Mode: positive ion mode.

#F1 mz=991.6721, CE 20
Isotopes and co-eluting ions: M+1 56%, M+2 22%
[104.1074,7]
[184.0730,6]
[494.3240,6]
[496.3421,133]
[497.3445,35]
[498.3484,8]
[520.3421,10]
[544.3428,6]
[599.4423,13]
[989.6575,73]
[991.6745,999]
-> Tentative composition C48H101N2O14P2+. Eluted at 4.6 min.
Peaks:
m/z 991.6745 C48H101N2O14P2+ precursor
m/z 184.0730 C5H15NO4P+
m/z 104.1074 C5H14NO+

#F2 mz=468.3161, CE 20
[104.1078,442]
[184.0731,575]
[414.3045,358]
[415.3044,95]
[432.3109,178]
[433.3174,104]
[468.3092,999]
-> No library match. Formula candidates: C26H46NO4S+, score 0.32. Low-mass fragments fit 104.1078 C5H14NO+. Eluted at 4.8 min.

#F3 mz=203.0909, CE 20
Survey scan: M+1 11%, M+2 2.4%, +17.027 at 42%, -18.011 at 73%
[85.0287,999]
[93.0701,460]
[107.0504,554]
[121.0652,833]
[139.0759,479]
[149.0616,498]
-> Tentative composition C9H15O5+. Eluted at 4.8 min.
Peaks:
m/z 139.0759 C8H11O2+ loss of CH2O2 + H2O
m/z 121.0652 C8H9O+ loss of CH6O4
m/z 107.0504 C7H7O+ loss of C2H8O4
m/z 93.0701 C7H9+
m/z 85.0287 C4H5O2+

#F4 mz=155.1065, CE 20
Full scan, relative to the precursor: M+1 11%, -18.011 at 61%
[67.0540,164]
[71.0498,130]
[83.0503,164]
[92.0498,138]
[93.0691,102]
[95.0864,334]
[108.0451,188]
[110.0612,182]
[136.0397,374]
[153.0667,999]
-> Composition C9H15O2+; not identified further. Possibly formed in the source. Much of the strong signal is not assigned to this ion. Eluted at 5.1 min.

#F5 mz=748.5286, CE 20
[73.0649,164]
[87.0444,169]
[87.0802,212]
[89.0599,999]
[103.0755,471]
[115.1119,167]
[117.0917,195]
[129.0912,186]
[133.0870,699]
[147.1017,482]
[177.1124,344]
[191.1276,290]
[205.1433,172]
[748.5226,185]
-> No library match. No formula scored well. Low-mass fragments fit 133.0870 C6H13O3+, 89.0599 C4H9O2+, 87.0444 C4H7O2+. The spectrum may be mixed. Eluted at 5.1 min.

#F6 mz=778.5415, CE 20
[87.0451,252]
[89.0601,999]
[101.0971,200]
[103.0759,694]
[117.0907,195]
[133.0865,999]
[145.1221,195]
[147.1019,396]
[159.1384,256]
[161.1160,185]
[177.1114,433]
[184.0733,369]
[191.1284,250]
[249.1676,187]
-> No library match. No formula scored well. Low-mass fragments fit 101.0971 C6H13O+, 89.0601 C4H9O2+, 87.0451 C4H7O2+. The spectrum may be mixed. Eluted at 5.2 min.

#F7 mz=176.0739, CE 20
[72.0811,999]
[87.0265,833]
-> Likely formula C7H13NO2S ([M+H]+, ion C7H14NO2S+). Class: Carboxylic acids and derivatives. Eluted at 5.3 min.
Possible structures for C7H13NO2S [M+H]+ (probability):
2,5,5-trimethylthiazolidine-4-carboxylic acid, CC1NC(C(=O)O)C(C)(C)S1, p=7%
2-propyl-1,3-thiazolidine-4-carboxylic acid, CCCC1NC(C(=O)O)CS1, p=6%
5,6-dimethylthiomorpholine-3-carboxylic acid, CC1NC(C(=O)O)CSC1C, p=4%
not listed, p=83%
Peaks:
m/z 87.0265 C4H7S+ loss of C3H7NO2
m/z 72.0811 C4H10N+

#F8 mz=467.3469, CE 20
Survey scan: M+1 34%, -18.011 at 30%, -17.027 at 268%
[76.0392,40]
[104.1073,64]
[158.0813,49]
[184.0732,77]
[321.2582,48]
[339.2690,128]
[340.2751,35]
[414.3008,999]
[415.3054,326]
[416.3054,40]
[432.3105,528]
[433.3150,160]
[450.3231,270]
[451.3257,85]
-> [M+NH4]+ of C26H43NO5; probably Glycoursodeoxycholic acid, CC(CCC(=O)NCC(=O)O)C1CCC2C3C(O)CC4CC(O)CCC4(C)C3CCC12C or a near isomer. Eluted at 5.3 min.
Possible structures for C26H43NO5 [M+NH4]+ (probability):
Glycohyodeoxycholic acid, CC(CCC(=O)NCC(=O)O)C1CCC2C3CC(O)C4CC(O)CCC4(C)C3CCC12C, p=10%
Glycoursodeoxycholic acid, CC(CCC(=O)NCC(=O)O)C1CCC2C3C(O)CC4CC(O)CCC4(C)C3CCC12C, p=9%
glycodeoxycholic acid, CC(CCC(=O)NCC(=O)O)C1CCC2C3CCC4CC(O)CCC4(C)C3CC(O)C12C, p=7%
not listed, p=74%
Peaks:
m/z 450.3231 C26H44NO5+ loss of NH3
m/z 432.3105 C26H42NO4+ loss of H2O + NH3
m/z 414.3008 C26H40NO3+ loss of 2 H2O + NH3
m/z 339.2690 C24H35O+
m/z 321.2582 C24H33+
m/z 158.0813 C7H12NO3+
m/z 104.1073 C5H14NO+

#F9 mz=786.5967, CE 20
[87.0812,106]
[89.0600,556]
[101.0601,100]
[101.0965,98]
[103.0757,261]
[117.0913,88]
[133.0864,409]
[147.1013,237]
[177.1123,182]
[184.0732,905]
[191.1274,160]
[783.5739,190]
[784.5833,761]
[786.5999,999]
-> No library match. No formula scored well. Low-mass fragments fit 89.0600 C4H9O2+. The spectrum may be mixed. Eluted at 5.3 min.

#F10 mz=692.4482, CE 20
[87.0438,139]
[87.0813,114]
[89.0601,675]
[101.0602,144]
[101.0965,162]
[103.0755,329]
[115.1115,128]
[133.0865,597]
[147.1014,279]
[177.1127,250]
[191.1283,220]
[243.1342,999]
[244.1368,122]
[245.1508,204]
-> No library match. No formula scored well. Low-mass fragments fit 89.0601 C4H9O2+, 87.0813 C5H11O+, 87.0438 C4H7O2+. The spectrum may be mixed. Eluted at 5.4 min.

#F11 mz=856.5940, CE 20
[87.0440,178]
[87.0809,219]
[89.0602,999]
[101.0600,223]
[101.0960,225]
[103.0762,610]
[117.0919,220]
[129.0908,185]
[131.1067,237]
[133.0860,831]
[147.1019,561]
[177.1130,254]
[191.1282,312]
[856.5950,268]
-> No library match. No formula scored well. Low-mass fragments fit 103.0762 C5H11O2+, 89.0602 C4H9O2+, 87.0440 C4H7O2+. The spectrum may be mixed. Eluted at 5.5 min.

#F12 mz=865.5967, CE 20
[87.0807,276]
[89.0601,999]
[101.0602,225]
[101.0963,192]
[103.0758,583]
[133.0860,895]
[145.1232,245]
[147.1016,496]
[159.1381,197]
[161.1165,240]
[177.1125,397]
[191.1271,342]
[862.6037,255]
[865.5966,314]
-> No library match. No formula scored well. Low-mass fragments fit 89.0601 C4H9O2+. The spectrum may be mixed. Eluted at 5.5 min.

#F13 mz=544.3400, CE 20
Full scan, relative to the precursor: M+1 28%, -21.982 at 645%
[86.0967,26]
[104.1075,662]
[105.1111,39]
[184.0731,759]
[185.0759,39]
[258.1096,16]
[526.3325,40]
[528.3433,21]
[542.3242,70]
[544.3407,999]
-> Likely the lipid LPC 20:4 (C28H50NO7P, [M+H]+). Eluted at 5.6 min.
Peaks:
m/z 544.3407 C28H51NO7P+ precursor
m/z 526.3325 C28H49NO6P+ loss of H2O
m/z 184.0731 C5H15NO4P+
m/z 104.1075 C5H14NO+

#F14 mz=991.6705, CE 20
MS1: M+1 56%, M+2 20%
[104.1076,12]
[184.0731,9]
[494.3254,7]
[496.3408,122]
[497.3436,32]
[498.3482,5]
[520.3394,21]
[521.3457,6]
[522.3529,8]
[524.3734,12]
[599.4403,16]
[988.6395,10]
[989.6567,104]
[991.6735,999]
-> Tentative composition C48H101N2O14P2+. Eluted at 5.6 min.

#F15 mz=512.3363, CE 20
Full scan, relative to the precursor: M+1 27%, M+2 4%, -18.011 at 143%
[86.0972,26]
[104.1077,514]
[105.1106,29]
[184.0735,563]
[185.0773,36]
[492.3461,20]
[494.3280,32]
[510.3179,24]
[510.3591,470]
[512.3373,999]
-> Tentatively the lipid LPC 16:0;O (C24H50NO8P, [M+H]+). Eluted at 5.7 min.
Peaks:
m/z 512.3373 C24H51NO8P+ precursor
m/z 494.3280 C24H49NO7P+ loss of H2O
m/z 184.0735 C5H15NO4P+
m/z 104.1077 C5H14NO+
m/z 86.0972 C5H12N+

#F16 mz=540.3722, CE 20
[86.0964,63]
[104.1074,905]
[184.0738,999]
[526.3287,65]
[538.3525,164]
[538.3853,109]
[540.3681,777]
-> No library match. No formula scored well. Low-mass fragments fit 104.1074 C5H14NO+, 86.0964 C5H12N+. Eluted at 5.7 min.

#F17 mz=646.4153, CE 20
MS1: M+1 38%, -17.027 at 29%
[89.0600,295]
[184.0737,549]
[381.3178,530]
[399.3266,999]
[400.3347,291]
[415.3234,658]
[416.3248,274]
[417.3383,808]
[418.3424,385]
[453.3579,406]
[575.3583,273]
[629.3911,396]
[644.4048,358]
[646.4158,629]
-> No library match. No formula scored well. Mass differences fit NH3 to 629.3911. Low-mass fragments fit 89.0600 C4H9O2+. Eluted at 5.8 min.

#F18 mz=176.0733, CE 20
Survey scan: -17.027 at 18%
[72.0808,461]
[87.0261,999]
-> Likely formula C7H13NO2S ([M+H]+, ion C7H14NO2S+). Eluted at 5.9 min.
Possible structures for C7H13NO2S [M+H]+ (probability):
2,5,5-trimethylthiazolidine-4-carboxylic acid, CC1NC(C(=O)O)C(C)(C)S1, p=11%
2-propyl-1,3-thiazolidine-4-carboxylic acid, CCCC1NC(C(=O)O)CS1, p=6%
5,6-dimethylthiomorpholine-3-carboxylic acid, CC1NC(C(=O)O)CSC1C, p=4%
not listed, p=79%
Peaks:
m/z 87.0261 C4H7S+ loss of C3H7NO2
m/z 72.0808 C4H10N+

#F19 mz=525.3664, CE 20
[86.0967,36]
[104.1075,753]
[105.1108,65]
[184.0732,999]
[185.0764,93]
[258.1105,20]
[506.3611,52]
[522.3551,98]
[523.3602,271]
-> Tentative composition C25H54N2O7P+. Class: Glycerophospholipids. Eluted at 6.0 min.
Peaks:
m/z 184.0732 C5H15NO4P+
m/z 104.1075 C5H14NO+

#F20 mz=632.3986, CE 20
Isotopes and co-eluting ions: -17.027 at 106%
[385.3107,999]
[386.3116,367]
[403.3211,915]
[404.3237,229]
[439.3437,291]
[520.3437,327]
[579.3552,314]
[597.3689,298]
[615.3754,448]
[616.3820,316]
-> Likely formula C32H54O11 ([M+NH4]+, ion C32H58NO11+). Class: Steroids and steroid derivatives. Eluted at 6.0 min.
Peaks:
m/z 616.3820 C32H56O11+•
m/z 615.3754 C32H55O11+ loss of NH3
m/z 597.3689 C32H53O10+ loss of H2O + NH3
m/z 579.3552 C32H51O9+ loss of 2 H2O + NH3
m/z 520.3437 C30H48O7+•
m/z 439.3437 C26H47O5+
m/z 403.3211 C26H43O3+

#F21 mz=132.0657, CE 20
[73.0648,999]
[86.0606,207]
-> Likely formula C5H9NO3 ([M+H]+, ion C5H10NO3+). Class: Carboxylic acids and derivatives. Eluted at 6.1 min.
Possible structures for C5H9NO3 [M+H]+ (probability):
N-acetylalanine, CC(=O)NC(C)C(=O)O, p=18%
4-hydroxybut-2-enyl carbamate, NC(=O)OCC=CCO, p=6%
4-hydroxyproline, O=C(O)C1CC(O)CN1, p=6%
not listed, p=70%
Peaks:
m/z 86.0606 C4H8NO+ loss of CH2O2
m/z 73.0648 C4H9O+ loss of CHNO2

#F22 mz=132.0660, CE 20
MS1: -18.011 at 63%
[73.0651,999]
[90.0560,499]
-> Likely formula C5H9NO3 ([M+H]+, ion C5H10NO3+). Eluted at 6.2 min.
Possible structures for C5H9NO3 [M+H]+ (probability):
N-Acetyl-beta-alanine, CC(=O)NCCC(=O)O, p=11%
2-(1-hydroxyethenylamino)propanoic acid, C=C(O)NC(C)C(=O)O, p=6%
not listed, p=83%
Peaks:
m/z 90.0560 C3H8NO2+ loss of C2H2O
m/z 73.0651 C4H9O+ loss of CHNO2

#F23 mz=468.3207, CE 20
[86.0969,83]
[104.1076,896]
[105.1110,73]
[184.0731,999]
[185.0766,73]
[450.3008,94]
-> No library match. No formula scored well. Low-mass fragments fit 104.1076 C5H14NO+, 86.0969 C5H12N+. Eluted at 6.2 min.

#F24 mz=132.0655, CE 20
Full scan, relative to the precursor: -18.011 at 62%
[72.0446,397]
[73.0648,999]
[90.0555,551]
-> Likely formula C5H9NO3 ([M+H]+, ion C5H10NO3+). Class: Carboxylic acids and derivatives. Eluted at 6.2 min.
Possible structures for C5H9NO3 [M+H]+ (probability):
N-Acetyl-beta-alanine, CC(=O)NCCC(=O)O, p=8%
N-acetylalanine, CC(=O)NC(C)C(=O)O, p=4%
not listed, p=88%
Peaks:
m/z 90.0555 C3H8NO2+ loss of C2H2O
m/z 73.0648 C4H9O+ loss of CHNO2
m/z 72.0446 C3H6NO+ loss of C2H4O2

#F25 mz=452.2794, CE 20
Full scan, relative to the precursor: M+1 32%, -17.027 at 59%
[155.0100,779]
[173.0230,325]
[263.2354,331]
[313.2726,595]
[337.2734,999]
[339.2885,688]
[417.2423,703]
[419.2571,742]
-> Tentative composition C21H43NO7P+. Eluted at 6.3 min.
Peaks:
m/z 417.2423 C21H38O6P+ loss of H2O + NH3
m/z 313.2726 C19H37O3+
m/z 155.0100 C3H8O5P+

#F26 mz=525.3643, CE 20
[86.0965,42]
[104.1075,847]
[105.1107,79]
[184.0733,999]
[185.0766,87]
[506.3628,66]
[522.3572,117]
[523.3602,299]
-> Tentative composition C25H54N2O7P+. Class: Glycerophospholipids. A better scan would help confirm this. Eluted at 6.5 min.
Peaks:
m/z 184.0733 C5H15NO4P+
m/z 104.1075 C5H14NO+
m/z 86.0965 C5H12N+

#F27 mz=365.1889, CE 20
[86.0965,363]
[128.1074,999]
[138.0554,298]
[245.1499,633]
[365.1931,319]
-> Likely formula C15H28N2O8 ([M+H]+, ion C15H29N2O8+). A better scan would help confirm this. Eluted at 6.5 min.
Peaks:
m/z 365.1931 C15H29N2O8+ precursor
m/z 245.1499 C11H21N2O4+
m/z 138.0554 C7H8NO2+
m/z 128.1074 C7H14NO+
m/z 86.0965 C5H12N+

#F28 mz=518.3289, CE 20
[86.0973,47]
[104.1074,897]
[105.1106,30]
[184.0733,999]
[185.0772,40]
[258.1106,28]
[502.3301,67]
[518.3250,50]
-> Likely formula C26H48NO7P ([M+H]+, ion C26H49NO7P+). Class: Glycerophospholipids. Eluted at 6.8 min.
Peaks:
m/z 518.3250 C26H49NO7P+ precursor
m/z 184.0733 C5H15NO4P+
m/z 104.1074 C5H14NO+
m/z 86.0973 C5H12N+

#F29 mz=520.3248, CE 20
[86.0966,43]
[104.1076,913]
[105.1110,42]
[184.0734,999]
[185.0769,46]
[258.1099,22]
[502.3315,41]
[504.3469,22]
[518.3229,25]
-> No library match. Formula candidates: C27H47NNaO7+, score 0.24. Low-mass fragments fit 104.1076 C5H14NO+. Eluted at 6.8 min.

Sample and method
Sample origin: Homo sapiens
MS platform: Bruker Impact II QqTOF
Sample metadata: method: HILIC; SeQuant ZIC-pHILIC Column; Bruker Impact II QqTOF; clinical group: decompensated NAFLD-related cirrhosis; material: serum; chromatography: HILIC; SeQuant ZIC-pHILIC Column
Title: Cirrhosis-related metabolomics study
Accession: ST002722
